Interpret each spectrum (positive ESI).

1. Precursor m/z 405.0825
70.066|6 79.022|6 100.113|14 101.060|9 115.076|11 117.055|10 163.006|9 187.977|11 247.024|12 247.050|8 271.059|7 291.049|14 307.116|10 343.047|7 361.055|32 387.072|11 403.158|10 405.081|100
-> By mass alone: 117.055 C5H9O3+, 115.076 C6H11O2+, 101.060 C5H9O2+, 100.113 C6H14N+, 70.066 C4H8N+. Often a marker: 70.066 (proline immonium); isomers are possible. No formula scored well. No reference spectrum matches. Observed at 165 s.

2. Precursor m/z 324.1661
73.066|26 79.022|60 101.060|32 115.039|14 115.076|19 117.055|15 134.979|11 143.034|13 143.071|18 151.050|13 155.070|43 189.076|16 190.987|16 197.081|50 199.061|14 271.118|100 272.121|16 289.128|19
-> Tentative composition C13H26NO8+. A better scan would help confirm this. Confidence 0.64. Observed at 165 s.
Peak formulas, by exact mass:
- 73.066 C4H9O+
- 101.060 C5H9O2+
- 115.039 C5H7O3+
- 115.076 C6H11O2+
- 117.055 C5H9O3+
- 143.034 C6H7O4+
- 143.071 C7H11O3+
- 155.070 C8H11O3+
- 189.076 C8H13O5+
- 197.081 C10H13O4+
- 271.118 C13H19O6+

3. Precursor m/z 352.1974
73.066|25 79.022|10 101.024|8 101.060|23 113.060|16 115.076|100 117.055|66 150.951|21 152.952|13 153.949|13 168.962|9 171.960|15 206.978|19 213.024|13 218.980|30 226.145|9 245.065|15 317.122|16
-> By mass alone: 117.055 C5H9O3+, 115.076 C6H11O2+, 113.060 C6H9O2+, 101.060 C5H9O2+, 101.024 C4H5O3+. No formula scored well. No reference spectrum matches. Observed at 166 s.

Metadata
Species: Fusarium fujikuroi
MS platform: Q Exactive
Medium: low-nitrogen ICI medium (6 mM NH4NO3)
Treatment: conditioned medium of R. solanacearum ΔrmyA mutant (no ralsolamycin)
Material: culture extract
Title: Fusarium
Keywords: Co-Culture 10% ICI 100% ICI
